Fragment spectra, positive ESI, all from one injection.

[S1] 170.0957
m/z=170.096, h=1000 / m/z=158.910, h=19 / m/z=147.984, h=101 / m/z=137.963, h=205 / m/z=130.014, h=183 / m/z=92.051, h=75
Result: The ion is C12H12N+. A better scan would help confirm this. Eluted at 327 s.

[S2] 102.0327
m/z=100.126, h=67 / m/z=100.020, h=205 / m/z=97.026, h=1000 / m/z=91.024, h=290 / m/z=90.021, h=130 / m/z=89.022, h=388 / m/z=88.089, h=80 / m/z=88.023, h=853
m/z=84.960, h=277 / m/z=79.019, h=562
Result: Unassigned. Eluted at 216 s.

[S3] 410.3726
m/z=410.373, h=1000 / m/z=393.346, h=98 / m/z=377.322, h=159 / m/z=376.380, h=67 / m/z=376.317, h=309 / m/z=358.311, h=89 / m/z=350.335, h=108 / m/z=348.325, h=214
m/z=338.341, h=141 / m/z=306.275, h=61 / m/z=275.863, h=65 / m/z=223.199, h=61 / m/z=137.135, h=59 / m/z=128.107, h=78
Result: Losses from the precursor: NH3 to 393.346. Eluted at 325 s.

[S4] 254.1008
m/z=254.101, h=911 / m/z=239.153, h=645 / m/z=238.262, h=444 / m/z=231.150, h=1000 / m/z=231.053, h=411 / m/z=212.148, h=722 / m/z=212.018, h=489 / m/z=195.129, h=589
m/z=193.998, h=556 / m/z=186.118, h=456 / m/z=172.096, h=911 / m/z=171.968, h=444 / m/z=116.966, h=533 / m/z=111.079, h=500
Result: Tentative composition C10H17NNaO5+. Another ion of the same compound would help confirm this. Much of the strong signal is not assigned to this ion. Eluted at 194 s.

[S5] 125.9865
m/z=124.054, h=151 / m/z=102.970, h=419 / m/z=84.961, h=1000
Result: Reads as inorganic or metal-containing ion. A better scan would help confirm this. Eluted at 91 s.

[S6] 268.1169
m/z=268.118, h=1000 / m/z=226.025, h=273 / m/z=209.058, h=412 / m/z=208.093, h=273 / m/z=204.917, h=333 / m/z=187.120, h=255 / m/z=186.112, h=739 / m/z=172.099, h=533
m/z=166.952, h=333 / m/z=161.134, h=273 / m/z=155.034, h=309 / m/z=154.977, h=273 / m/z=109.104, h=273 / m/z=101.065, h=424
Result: Tentative composition C11H19NNaO5+. Another ion of the same compound would help confirm this. Much of the strong signal is not assigned to this ion. Eluted at 166 s.

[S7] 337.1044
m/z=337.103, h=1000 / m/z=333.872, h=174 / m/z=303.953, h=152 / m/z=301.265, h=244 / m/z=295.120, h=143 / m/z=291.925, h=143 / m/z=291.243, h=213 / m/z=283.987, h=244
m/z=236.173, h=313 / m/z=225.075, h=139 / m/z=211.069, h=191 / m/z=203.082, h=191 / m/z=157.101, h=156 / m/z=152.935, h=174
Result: Tentative composition C18H18NaO5+. Another ion of the same compound would help confirm this. Much of the strong signal is not assigned to this ion. Eluted at 333 s.

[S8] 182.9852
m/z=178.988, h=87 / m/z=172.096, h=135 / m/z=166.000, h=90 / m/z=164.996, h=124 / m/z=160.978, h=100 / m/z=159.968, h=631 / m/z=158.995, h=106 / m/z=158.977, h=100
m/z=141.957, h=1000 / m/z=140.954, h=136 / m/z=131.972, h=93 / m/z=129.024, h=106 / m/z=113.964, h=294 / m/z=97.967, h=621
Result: Reads as inorganic or metal-containing ion. Eluted at 91 s.

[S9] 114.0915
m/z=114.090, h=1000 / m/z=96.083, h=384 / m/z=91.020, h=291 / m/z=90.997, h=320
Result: The ion is C6H12NO+. Eluted at 201 s.

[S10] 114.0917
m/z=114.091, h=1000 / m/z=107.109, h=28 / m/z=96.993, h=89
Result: The ion is C6H12NO+. A better scan would help confirm this. Eluted at 87 s.

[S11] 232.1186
m/z=213.108, h=74 / m/z=193.021, h=74 / m/z=181.011, h=109 / m/z=173.104, h=102 / m/z=172.098, h=1000, id=C8H14NO3+ loss of C2H4O2 / m/z=167.950, h=70 / m/z=165.054, h=85, id=C9H9O3+ loss of CH9NO2 / m/z=162.008, h=95
m/z=158.077, h=70 / m/z=144.986, h=83 / m/z=143.994, h=77 / m/z=130.087, h=104, id=C6H12NO2+ loss of C4H6O3 / m/z=116.069, h=72 / m/z=87.041, h=203
Result: C10H18NO5+; most likely C10H17NO5 as [M+H]+. No structure assigned. Eluted at 152 s.

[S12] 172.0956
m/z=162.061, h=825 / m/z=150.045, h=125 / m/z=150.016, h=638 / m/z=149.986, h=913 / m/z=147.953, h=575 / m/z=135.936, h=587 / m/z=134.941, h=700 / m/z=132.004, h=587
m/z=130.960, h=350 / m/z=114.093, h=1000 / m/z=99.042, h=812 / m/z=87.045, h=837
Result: Tentative composition C8H14NO3+. A better scan would help confirm this. Much of the strong signal is not assigned to this ion. Eluted at 314 s.

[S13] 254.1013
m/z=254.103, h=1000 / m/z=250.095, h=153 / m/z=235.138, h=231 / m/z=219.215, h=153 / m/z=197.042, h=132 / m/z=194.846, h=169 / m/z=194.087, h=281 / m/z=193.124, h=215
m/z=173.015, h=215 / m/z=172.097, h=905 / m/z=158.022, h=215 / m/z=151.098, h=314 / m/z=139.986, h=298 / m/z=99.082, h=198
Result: Tentatively 2-[acetyl(2-acetyloxyethyl)amino]ethyl acetate, CC(=O)OCCN(CCOC(C)=O)C(C)=O (C10H17NO5, [M+Na]+). Eluted at 220 s.

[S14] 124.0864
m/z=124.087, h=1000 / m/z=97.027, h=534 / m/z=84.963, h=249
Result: The ion is C6H10N3+. A better scan would help confirm this. Eluted at 303 s.

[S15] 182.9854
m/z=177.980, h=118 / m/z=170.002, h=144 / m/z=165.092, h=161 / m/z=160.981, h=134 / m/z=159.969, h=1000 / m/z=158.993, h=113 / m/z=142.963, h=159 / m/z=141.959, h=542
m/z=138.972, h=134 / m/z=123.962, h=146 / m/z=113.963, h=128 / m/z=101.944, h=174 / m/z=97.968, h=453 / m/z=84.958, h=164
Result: Reads as inorganic or metal-containing ion. Eluted at 124 s.

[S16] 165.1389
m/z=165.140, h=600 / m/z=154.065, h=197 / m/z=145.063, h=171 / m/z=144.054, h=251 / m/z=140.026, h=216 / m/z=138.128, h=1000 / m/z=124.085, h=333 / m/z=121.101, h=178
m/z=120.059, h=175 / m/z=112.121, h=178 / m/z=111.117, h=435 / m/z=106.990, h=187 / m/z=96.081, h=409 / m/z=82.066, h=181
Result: C10H17N2+; most likely C10H16N2 as [M+H]+. No structure assigned. Much of the strong signal is not assigned to this ion. Eluted at 263 s.

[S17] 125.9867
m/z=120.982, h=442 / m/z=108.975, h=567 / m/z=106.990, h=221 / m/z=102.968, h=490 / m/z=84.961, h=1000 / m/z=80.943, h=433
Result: Probably not a sample metabolite as such: calcium adduct ion, CaC3H4NO2+. Eluted at 197 s.

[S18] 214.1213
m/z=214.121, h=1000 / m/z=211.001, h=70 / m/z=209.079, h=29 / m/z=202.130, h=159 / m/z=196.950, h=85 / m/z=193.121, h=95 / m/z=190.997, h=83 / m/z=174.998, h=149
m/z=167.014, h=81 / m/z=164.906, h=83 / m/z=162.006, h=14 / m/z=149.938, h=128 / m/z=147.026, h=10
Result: The ion is C12H17NNaO+. Another ion of the same compound would help confirm this. Eluted at 262 s.

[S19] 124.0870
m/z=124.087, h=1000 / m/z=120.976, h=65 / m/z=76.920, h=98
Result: Tentative composition C6H10N3+. A better scan would help confirm this. Eluted at 340 s.

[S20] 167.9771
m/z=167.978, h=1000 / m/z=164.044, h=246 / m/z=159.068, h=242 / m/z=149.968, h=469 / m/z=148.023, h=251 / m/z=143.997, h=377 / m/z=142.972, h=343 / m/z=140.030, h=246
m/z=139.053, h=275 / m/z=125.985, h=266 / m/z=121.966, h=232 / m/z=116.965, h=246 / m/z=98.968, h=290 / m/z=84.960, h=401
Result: Losses from the precursor: H2O to 149.968. Eluted at 178 s.

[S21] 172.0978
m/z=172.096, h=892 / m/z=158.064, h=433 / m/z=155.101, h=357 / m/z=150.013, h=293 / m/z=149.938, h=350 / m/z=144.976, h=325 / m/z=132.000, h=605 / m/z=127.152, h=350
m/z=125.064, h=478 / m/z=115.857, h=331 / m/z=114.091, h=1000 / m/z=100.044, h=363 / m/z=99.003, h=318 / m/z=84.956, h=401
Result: C8H14NO3+; most likely C8H13NO3 as [M+H]+. No structure assigned. Much of the strong signal is not assigned to this ion. Eluted at 282 s.

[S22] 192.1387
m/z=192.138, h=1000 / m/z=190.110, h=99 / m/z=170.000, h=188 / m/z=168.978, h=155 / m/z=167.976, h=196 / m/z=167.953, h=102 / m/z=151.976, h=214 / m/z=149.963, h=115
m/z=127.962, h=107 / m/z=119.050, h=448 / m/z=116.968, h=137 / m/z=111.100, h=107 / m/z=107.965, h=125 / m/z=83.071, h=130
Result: The ion is C12H18NO+. Much of the strong signal is not assigned to this ion. Eluted at 294 s.

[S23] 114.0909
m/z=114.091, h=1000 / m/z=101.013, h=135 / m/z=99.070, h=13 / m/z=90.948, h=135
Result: Tentative composition C6H12NO+. Eluted at 129 s.

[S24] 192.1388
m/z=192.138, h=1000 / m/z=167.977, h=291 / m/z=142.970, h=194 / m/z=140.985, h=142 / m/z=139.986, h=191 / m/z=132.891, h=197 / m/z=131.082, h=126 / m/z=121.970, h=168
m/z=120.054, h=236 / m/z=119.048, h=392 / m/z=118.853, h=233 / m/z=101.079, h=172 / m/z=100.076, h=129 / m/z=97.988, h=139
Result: C12H18NO+; most likely C12H17NO as [M+H]+. No structure assigned. Much of the strong signal is not assigned to this ion. Eluted at 328 s.

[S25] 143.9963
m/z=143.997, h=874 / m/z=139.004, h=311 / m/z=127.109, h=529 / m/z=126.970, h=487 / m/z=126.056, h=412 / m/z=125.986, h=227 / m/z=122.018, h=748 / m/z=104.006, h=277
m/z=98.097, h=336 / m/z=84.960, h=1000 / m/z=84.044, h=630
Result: Losses from the precursor: NH3 to 126.970, H2O to 125.986. Eluted at 191 s.

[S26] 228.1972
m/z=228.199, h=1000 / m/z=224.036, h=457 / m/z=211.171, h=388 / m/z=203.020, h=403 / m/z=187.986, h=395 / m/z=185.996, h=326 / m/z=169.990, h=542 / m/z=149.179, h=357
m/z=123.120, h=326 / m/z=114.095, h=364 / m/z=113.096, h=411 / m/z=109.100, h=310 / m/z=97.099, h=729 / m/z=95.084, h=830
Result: Losses from the precursor: NH3 to 211.171. Eluted at 275 s.

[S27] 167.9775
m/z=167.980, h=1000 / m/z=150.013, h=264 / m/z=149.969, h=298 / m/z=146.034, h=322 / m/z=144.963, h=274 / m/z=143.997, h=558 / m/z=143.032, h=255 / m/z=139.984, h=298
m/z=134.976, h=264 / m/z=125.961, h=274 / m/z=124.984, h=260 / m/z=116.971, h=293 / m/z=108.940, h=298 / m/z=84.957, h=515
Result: Losses from the precursor: CO to 139.984. Eluted at 118 s.

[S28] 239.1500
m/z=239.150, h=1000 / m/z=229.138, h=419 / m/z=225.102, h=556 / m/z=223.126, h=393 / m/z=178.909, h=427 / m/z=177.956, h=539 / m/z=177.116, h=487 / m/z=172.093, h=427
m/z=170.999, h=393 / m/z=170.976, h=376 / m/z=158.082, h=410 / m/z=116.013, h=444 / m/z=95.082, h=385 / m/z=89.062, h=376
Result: Tentative composition C10H23O6+. This spectrum alone may not be enough to confirm it. Much of the strong signal is not assigned to this ion. Eluted at 130 s.

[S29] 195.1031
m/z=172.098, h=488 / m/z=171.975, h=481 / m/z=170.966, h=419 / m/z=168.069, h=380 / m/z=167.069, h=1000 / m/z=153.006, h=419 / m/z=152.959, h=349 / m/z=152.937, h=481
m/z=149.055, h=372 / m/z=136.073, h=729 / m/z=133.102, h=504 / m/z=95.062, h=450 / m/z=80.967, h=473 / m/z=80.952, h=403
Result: The ion is C11H15O3+. A better scan would help confirm this. Much of the strong signal is not assigned to this ion. Eluted at 323 s.

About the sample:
MS platform: maXis
Run details: method: C18 reversed-phase, positive mode, maXis; run type: blank
Title: Skin of the Hadza - C18-LC-MS/MS Positive Polarity
Accession: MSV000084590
